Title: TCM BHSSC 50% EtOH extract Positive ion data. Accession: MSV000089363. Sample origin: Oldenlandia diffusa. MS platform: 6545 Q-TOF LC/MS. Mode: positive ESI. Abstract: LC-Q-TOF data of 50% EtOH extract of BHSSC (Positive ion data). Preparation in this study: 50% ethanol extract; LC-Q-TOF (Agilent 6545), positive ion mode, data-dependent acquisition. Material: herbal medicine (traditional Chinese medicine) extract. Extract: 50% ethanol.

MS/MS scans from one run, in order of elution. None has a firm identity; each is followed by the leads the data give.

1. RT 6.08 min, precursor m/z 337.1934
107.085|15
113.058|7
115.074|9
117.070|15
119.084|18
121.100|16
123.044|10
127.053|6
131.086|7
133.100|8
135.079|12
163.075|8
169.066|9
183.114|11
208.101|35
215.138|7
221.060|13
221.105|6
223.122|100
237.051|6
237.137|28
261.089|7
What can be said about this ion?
Formula candidates: C18H29N2O2S+ (85% of fragment height). Low-mass fragments fit 131.086 C10H11+, 117.070 C9H9+.

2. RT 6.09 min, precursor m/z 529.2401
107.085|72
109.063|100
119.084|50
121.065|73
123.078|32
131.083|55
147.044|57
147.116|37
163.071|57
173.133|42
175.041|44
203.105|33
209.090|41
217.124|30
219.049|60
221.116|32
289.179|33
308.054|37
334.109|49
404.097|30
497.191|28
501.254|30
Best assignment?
Low-mass fragments fit 173.133 C13H17+, 121.065 C8H9O+.

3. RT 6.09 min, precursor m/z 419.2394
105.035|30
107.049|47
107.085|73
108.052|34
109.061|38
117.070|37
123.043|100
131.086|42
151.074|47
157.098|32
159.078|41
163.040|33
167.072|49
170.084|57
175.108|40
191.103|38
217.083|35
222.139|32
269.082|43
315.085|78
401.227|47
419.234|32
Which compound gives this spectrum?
Neutral losses: H2O to 401.227. Low-mass fragments fit 131.086 C10H11+, 117.070 C9H9+.

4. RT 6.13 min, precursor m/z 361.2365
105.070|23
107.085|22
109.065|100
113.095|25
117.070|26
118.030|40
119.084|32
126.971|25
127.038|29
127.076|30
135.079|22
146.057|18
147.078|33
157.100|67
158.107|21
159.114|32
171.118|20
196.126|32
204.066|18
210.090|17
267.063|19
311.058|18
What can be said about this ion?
Ion C22H33O4+, likely [M+H]+ of C22H32O4; structure open.
Ranked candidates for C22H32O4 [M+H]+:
  Iloprost, CC#CCC(C)C(O)C=CC1C(O)CC2CC(=CCCCC(=O)O)CC21, p=0.16
  CCC(C)C=CC=C(C)CC(C)C=CC=CC(O)C1(C)C=C(O)C(=O)O1, p=0.09
  Aurafuron B, CC(=CCC(C)C)C(O)C(C)C=CC=CC=CC1=C(C)C(=O)C(C)(O)O1, p=0.09
  Actinofuranone B, CC=C(C)C(O)C(C)C=CC=C(C)CCC=CC1=C(C)C(=O)C(C)(O)O1, p=0.06
  CC(=O)OC1CC(O)(C(C)C)C2CC=C(C)C3CC(=O)C(C)=C3CC12C, p=0.04
  none of these, p=0.56
Assigned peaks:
  m/z 105.070 C8H9+
  m/z 107.085 C8H11+
  m/z 109.065 C7H9O+
  m/z 113.095 C7H13O+
  m/z 117.070 C9H9+
  m/z 119.084 C9H11+
  m/z 127.038 C6H7O3+
  m/z 127.076 C7H11O2+
  m/z 135.079 C9H11O+
  m/z 157.100 C12H13+
  m/z 171.118 C13H15+

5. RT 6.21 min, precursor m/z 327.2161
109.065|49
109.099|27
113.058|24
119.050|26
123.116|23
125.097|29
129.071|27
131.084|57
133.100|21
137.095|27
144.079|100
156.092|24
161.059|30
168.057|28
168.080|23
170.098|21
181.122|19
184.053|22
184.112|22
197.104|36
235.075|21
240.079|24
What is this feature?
The ion is C18H31O5+. Another ion of the same compound would help confirm this.

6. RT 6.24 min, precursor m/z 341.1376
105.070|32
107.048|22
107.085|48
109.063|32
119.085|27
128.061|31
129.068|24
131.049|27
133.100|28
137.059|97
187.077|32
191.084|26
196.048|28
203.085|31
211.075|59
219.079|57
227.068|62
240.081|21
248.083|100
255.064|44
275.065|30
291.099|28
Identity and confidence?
Ion C20H21O5+, likely [M+H-H2O]+ of C20H22O6; structure open. A better scan would help confirm this.
Ranked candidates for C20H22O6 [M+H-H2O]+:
  COc1ccc(C2OCC3C(c4ccc(OC)c(O)c4)OCC23)cc1O, p=0.17
  pinoresinol, COc1cc(C2OCC3C(c4ccc(O)c(OC)c4)OCC23)ccc1O, p=0.11
  none of these, p=0.72
Assigned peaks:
  m/z 105.070 C8H9+
  m/z 107.048 C7H7O+
  m/z 107.085 C8H11+
  m/z 119.085 C9H11+
  m/z 131.049 C9H7O+
  m/z 137.059 C8H9O2+
  m/z 191.084 C15H11+
  m/z 203.085 C16H11+
  m/z 211.075 C14H11O2+
  m/z 219.079 C16H11O+
  m/z 227.068 C14H11O3+
  m/z 255.064 C15H11O4+ (loss of C5H10O)
  m/z 291.099 C19H15O3+ (loss of CH6O2)

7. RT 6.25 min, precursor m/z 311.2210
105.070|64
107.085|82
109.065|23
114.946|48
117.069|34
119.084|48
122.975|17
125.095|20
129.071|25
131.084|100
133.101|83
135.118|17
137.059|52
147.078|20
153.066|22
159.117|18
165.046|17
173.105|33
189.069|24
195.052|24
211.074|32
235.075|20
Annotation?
Ion C18H31O4+, likely [M+H]+ of C18H30O4; structure open.
Assigned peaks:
  m/z 105.070 C8H9+
  m/z 107.085 C8H11+
  m/z 109.065 C7H9O+
  m/z 117.069 C9H9+
  m/z 119.084 C9H11+
  m/z 125.095 C8H13O+
  m/z 129.071 C10H9+
  m/z 131.084 C10H11+
  m/z 135.118 C10H15+
  m/z 137.059 C8H9O2+
  m/z 159.117 C12H15+

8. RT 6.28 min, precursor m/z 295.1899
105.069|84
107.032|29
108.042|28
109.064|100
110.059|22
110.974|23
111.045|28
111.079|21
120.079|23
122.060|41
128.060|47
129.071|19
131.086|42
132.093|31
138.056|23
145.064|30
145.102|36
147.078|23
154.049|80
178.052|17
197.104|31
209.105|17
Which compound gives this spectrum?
Low-mass fragments fit 145.102 C11H13+, 131.086 C10H11+, 107.032 C3H7O4+.

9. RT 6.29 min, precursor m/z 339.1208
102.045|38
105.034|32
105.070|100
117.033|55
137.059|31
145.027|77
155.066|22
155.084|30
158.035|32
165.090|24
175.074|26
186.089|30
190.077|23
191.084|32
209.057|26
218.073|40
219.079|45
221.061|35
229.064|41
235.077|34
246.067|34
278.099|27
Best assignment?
Low-mass fragments fit 105.070 C8H9+.

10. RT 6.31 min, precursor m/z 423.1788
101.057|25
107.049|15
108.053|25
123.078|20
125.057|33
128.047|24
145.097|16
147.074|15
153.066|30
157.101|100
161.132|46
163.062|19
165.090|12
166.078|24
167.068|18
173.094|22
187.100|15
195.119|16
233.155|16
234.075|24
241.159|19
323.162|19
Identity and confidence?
Low-mass fragments fit 161.132 C12H17+, 157.101 C12H13+.

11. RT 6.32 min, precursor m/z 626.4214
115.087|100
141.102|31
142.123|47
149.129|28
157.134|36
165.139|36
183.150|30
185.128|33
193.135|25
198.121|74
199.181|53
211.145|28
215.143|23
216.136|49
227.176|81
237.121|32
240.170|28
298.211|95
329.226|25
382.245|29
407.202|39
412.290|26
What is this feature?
Low-mass fragments fit 165.139 C10H17N2+, 142.123 C8H16NO+, 115.087 C5H11N2O+.

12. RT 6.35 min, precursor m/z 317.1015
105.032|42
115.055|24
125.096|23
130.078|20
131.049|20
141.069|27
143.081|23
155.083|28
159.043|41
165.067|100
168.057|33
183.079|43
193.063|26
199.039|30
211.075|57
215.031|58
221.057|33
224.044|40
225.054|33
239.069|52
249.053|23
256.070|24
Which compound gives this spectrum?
Ion C17H17O6+, likely [M+H]+ of C17H16O6; structure open.
Assigned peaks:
  m/z 131.049 C9H7O+
  m/z 141.069 C11H9+
  m/z 159.043 C10H7O2+
  m/z 183.079 C13H11O+
  m/z 193.063 C14H9O+
  m/z 199.039 C12H7O3+
  m/z 211.075 C14H11O2+
  m/z 221.057 C15H9O2+ (loss of C2H8O4)
  m/z 225.054 C14H9O3+ (loss of C3H8O3)
  m/z 239.069 C15H11O3+ (loss of C2H6O3)
  m/z 249.053 C16H9O3+ (loss of CH8O3)

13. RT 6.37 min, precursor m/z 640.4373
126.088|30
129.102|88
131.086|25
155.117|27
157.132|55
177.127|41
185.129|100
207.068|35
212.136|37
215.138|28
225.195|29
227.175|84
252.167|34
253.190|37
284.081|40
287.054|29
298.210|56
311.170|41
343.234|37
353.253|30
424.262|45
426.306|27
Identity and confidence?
Low-mass fragments fit 131.086 C10H11+.

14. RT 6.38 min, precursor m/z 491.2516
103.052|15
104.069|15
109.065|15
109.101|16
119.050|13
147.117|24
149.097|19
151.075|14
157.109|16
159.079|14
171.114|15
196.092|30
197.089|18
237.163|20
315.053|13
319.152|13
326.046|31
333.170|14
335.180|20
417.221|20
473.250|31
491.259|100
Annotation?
Low-mass fragments fit 147.117 C11H15+, 109.101 C8H13+, 104.069 C4H10NO2+.

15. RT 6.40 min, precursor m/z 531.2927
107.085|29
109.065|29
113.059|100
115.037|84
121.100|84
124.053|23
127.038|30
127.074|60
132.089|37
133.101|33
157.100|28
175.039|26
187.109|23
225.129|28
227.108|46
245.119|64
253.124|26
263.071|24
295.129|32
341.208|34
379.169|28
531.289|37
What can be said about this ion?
Ion formula probably C30H43O8+.
Assigned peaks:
  m/z 107.085 C8H11+
  m/z 109.065 C7H9O+
  m/z 113.059 C6H9O2+
  m/z 115.037 C5H7O3+
  m/z 127.038 C6H7O3+
  m/z 127.074 C7H11O2+
  m/z 157.100 C12H13+
  m/z 175.039 C10H7O3+
  m/z 253.124 C17H17O2+
  m/z 263.071 C17H11O3+
  m/z 341.208 C22H29O3+
  m/z 531.289 precursor

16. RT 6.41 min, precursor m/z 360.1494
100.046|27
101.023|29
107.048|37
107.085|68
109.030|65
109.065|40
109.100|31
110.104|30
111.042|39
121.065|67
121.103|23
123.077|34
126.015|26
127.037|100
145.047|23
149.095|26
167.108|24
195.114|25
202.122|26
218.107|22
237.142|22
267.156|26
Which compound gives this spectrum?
Low-mass fragments fit 107.085 C8H11+, 101.023 C4H5O3+.

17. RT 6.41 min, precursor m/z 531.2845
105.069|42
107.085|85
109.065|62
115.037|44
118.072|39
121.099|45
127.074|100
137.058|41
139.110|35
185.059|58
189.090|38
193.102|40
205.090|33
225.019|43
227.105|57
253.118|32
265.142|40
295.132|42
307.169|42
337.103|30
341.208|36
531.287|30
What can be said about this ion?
Low-mass fragments fit 107.085 C8H11+.

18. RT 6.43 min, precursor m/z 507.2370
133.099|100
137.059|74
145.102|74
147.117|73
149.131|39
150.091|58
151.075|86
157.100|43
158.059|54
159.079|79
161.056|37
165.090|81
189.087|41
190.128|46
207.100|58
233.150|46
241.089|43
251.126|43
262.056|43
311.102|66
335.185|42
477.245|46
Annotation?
Low-mass fragments fit 147.117 C11H15+, 145.102 C11H13+.

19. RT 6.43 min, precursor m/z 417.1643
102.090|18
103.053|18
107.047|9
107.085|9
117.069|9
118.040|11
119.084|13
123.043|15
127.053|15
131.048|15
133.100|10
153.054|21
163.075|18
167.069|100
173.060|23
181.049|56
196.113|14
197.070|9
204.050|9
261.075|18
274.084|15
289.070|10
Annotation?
Formula candidates: C21H25N2O7+ (97% of fragment height). Low-mass fragments fit 117.069 C9H9+, 107.085 C8H11+.

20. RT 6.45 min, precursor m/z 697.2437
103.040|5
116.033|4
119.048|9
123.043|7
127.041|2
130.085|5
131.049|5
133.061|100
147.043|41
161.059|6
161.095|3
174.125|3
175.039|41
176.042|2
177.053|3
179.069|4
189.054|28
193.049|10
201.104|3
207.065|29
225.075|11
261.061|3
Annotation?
Ion formula probably C31H41N2O16+.
Assigned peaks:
  m/z 103.040 C4H7O3+
  m/z 119.048 C8H7O+
  m/z 123.043 C7H7O2+
  m/z 130.085 C6H12NO2+
  m/z 131.049 C9H7O+
  m/z 133.061 C4H9N2O3+
  m/z 147.043 C9H7O2+
  m/z 161.059 C10H9O2+
  m/z 175.039 C10H7O3+
  m/z 179.069 C10H11O3+
  m/z 189.054 C11H9O3+
  m/z 193.049 C10H9O4+
  m/z 207.065 C11H11O4+
  m/z 225.075 C11H13O5+

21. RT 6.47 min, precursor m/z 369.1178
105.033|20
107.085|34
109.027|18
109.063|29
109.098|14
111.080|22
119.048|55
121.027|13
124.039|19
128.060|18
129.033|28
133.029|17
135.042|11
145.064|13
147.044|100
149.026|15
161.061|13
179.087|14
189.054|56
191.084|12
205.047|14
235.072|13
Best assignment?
Ion formula probably C17H21O9+.
Assigned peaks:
  m/z 105.033 C7H5O+
  m/z 107.085 C8H11+
  m/z 109.027 C6H5O2+
  m/z 111.080 C7H11O+
  m/z 119.048 C8H7O+
  m/z 121.027 C7H5O2+
  m/z 129.033 C9H5O+
  m/z 133.029 C8H5O2+
  m/z 145.064 C10H9O+
  m/z 147.044 C9H7O2+
  m/z 189.054 C11H9O3+
  m/z 191.084 C15H11+
  m/z 205.047 C11H9O4+

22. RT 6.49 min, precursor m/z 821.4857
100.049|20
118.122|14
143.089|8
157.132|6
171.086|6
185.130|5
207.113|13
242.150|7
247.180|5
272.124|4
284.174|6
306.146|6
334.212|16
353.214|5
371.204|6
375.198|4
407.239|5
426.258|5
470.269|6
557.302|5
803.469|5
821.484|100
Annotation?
Neutral losses: H2O to 803.469. Low-mass fragments fit 171.086 C6H11N4O2+, 118.122 C6H16NO+.
